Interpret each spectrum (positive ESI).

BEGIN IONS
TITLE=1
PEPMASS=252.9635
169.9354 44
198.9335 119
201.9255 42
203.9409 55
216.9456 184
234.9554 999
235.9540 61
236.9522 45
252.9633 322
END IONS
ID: Reads as inorganic or metal-containing ion. RT 0.1 min.

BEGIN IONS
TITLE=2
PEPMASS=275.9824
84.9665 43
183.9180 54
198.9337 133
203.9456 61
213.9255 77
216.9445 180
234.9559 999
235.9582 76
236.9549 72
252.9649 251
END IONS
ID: Reads as inorganic or metal-containing ion. RT 0.1 min.

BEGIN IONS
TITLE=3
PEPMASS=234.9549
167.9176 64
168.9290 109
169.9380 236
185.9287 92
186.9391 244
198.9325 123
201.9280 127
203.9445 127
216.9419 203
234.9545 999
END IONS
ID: Reads as inorganic or metal-containing ion. RT 0.1 min.

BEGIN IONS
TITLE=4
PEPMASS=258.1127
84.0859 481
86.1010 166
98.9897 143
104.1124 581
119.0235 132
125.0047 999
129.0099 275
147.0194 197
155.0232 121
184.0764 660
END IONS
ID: Composition C8H21NO6P+; not identified further. A better scan would help confirm this. Some main peaks are unassigned, so the spectrum may be mixed. RT 0.3 min.

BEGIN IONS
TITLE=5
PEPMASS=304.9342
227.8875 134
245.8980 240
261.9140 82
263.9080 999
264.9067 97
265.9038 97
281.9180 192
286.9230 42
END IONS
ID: Reads as inorganic or metal-containing ion. RT 0.1 min.

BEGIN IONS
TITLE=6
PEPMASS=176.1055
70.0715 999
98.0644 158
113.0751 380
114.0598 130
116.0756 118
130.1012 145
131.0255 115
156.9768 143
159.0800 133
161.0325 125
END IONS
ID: Tentative composition C6H14N3O3+. A better scan would help confirm this. Some main peaks are unassigned, so the spectrum may be mixed. RT 0.3 min.

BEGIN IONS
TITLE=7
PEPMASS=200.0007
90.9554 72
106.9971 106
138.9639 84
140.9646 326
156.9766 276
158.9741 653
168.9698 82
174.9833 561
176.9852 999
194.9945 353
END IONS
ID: Reads as inorganic or metal-containing ion. RT 0.0 min.

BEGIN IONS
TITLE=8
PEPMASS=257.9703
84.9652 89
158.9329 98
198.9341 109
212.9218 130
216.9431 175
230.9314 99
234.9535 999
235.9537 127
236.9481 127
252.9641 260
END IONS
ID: Reads as inorganic or metal-containing ion. RT 0.2 min.

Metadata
Source: Mus musculus
MS platform: impact
This injection: infection phase: post; material: feces; extract: 50% methanol; latitude and longitude as deposited: 32.84 N, 117.26 W; health: Chagas disease (infected); time: day 3 post-infection; treatment: Trypanosoma cruzi infection (CL+Luc); method: LC-MS C18 positive ESI, maXis Impact
